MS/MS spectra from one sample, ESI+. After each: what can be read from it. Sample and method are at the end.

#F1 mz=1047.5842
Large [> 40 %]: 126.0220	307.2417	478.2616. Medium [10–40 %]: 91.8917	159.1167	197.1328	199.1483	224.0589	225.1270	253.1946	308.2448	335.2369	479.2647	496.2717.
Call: Low-mass fragments fit 159.1167 C12H15+. RT 3.4 min.

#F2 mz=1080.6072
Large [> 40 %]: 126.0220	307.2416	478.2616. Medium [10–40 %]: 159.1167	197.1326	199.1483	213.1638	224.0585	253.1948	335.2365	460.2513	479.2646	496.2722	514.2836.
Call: Tentative composition C52H94N3O16S2+. Likely class: Steroids and steroid derivatives. Another ion of the same compound would help confirm this. RT 3.4 min.
Peak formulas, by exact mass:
- 253.1948 C19H25+
- 224.0585 C7H14NO5S+
- 213.1638 C16H21+
- 199.1483 C15H19+
- 197.1326 C15H17+
- 159.1167 C12H15+
- 126.0220 C2H8NO3S+

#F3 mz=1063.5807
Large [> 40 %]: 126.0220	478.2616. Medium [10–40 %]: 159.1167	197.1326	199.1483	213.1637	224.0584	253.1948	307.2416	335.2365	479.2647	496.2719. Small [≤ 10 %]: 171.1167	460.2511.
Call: Tentative composition C52H91N2O16S2+. Likely class: Steroids and steroid derivatives. RT 3.4 min.
Peak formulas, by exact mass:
- 460.2511 C26H38NO4S+
- 253.1948 C19H25+
- 224.0584 C7H14NO5S+
- 213.1637 C16H21+
- 199.1483 C15H19+
- 197.1326 C15H17+
- 171.1167 C13H15+
- 159.1167 C12H15+
- 126.0220 C2H8NO3S+
Chance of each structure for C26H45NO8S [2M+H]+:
- CC(CC(O)C(=O)NCCS(=O)(=O)O)C1CCC2C3C(O)CC4CC(O)CCC4(C)C3CC(O)C12C 30%
- CC(CC(O)C(=O)NCCS(=O)(=O)O)C1CC(O)C2C3C(O)CC4CC(O)CCC4(C)C3CCC12C 5%
- something else 65%

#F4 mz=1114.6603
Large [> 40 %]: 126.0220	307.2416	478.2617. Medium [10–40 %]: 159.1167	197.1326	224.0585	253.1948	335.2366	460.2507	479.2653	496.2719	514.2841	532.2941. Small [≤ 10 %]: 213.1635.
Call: Low-mass fragments fit 159.1167 C12H15+. RT 3.4 min.

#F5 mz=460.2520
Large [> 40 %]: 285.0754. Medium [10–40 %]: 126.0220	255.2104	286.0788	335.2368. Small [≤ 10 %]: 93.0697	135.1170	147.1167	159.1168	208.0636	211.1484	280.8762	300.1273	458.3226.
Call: Tentative composition C26H38NO4S+. Another ion of the same compound would help confirm this. Some main peaks are unassigned, so the spectrum may be mixed. RT 3.5 min.

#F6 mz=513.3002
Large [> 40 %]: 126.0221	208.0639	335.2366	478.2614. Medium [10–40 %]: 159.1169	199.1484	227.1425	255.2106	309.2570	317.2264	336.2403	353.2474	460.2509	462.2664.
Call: Tentative composition C26H45N2O6S+. Another ion of the same compound would help confirm this. RT 3.5 min.
Peak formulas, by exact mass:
- 478.2614 C26H40NO5S+
- 460.2509 C26H38NO4S+
- 309.2570 C23H33+
- 255.2106 C19H27+
- 227.1425 C16H19O+
- 208.0639 C7H14NO4S+
- 199.1484 C15H19+
- 159.1169 C12H15+
- 126.0221 C2H8NO3S+

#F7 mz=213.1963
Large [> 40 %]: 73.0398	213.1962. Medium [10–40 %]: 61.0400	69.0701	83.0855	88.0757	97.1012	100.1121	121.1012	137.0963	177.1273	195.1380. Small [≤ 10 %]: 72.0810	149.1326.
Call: Ion C12H25N2O+, likely [M+H]+ of C12H24N2O; structure open. RT 3.6 min.
Peak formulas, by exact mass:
- 213.1962 C12H25N2O+ (precursor)
- 149.1326 C11H17+
- 121.1012 C9H13+
- 100.1121 C6H14N+
- 97.1012 C7H13+
- 88.0757 C4H10NO+
- 83.0855 C6H11+
- 73.0398 C2H5N2O+
- 72.0810 C4H10N+
- 69.0701 C5H9+

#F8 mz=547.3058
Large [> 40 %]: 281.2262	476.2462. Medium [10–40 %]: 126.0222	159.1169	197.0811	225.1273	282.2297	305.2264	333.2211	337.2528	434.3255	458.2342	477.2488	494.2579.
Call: Tentative composition C26H47N2O8S+. A better scan would help confirm this. RT 3.6 min.
Peak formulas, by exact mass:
- 494.2579 C26H40NO6S+
- 476.2462 C26H38NO5S+
- 458.2342 C23H38O7S+•
- 281.2262 C21H29+
- 197.0811 C10H13O4+
- 159.1169 C12H15+
- 126.0222 C2H8NO3S+

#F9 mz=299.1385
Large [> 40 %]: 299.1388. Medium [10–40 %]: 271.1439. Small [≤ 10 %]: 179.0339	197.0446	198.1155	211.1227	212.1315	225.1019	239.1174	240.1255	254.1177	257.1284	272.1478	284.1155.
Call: Tentative composition C17H19N2O3+. RT 3.6 min.
Peak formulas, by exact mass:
- 299.1388 C17H19N2O3+ (precursor)
- 284.1155 C16H16N2O3+•
- 271.1439 C16H19N2O2+
- 257.1284 C15H17N2O2+
- 254.1177 C16H16NO2+
- 240.1255 C15H16N2O+•
- 239.1174 C15H15N2O+
- 225.1019 C14H13N2O+
- 212.1315 C14H16N2+•
- 211.1227 C14H15N2+
- 198.1155 C13H14N2+•

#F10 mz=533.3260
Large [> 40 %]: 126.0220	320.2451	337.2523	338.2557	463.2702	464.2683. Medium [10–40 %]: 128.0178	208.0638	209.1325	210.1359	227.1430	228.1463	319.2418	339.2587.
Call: Tentative composition C26H49N2O7S+. RT 3.6 min.
Peak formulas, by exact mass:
- 464.2683 C22H42NO7S+
- 338.2557 C19H34N2O3+•
- 320.2451 C19H32N2O2+•
- 227.1430 C16H19O+
- 210.1359 C11H18N2O2+•
- 208.0638 C7H14NO4S+
- 126.0220 C2H8NO3S+

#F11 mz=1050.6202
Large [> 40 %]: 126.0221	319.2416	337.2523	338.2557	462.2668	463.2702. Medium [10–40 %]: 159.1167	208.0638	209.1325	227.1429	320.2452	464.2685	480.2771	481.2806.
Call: Low-mass fragments fit 159.1167 C12H15+. RT 3.6 min.

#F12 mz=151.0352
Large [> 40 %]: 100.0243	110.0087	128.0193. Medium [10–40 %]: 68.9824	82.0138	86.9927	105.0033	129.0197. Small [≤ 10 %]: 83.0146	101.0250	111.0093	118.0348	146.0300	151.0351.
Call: Likely magnesium adduct ion: MgC5H7N2O2+. RT 3.7 min.

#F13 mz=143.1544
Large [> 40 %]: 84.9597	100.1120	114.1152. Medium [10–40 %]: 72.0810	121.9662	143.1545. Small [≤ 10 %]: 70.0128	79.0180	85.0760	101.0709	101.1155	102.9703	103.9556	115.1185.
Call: Ion C8H19N2+, likely [M+H]+ of C8H18N2; structure open. RT 3.7 min.
Peak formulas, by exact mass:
- 143.1545 C8H19N2+ (precursor)
- 100.1120 C6H14N+
- 85.0760 C4H9N2+
- 72.0810 C4H10N+

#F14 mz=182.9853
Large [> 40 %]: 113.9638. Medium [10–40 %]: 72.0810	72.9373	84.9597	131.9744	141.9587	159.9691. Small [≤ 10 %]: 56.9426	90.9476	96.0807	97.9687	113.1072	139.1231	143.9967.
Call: Likely inorganic or metal-containing ion. RT 3.7 min.

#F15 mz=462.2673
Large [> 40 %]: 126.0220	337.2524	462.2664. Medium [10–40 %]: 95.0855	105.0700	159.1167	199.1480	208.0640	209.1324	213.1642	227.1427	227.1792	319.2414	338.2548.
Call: Tentative composition C26H40NO4S+. RT 3.7 min.
Peak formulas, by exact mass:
- 462.2664 C26H40NO4S+ (precursor)
- 337.2524 C24H33O+
- 319.2414 C24H31+
- 227.1792 C17H23+
- 227.1427 C16H19O+
- 213.1642 C16H21+
- 209.1324 C16H17+
- 208.0640 C7H14NO4S+
- 199.1480 C15H19+
- 159.1167 C12H15+
- 126.0220 C2H8NO3S+
- 105.0700 C8H9+
- 95.0855 C7H11+

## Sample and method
Sample origin: Mus sp.
Mass spectrometer: Q Exactive
Sample: material: small intestine lumen contents
Project: Mice GI lumen contents
Repository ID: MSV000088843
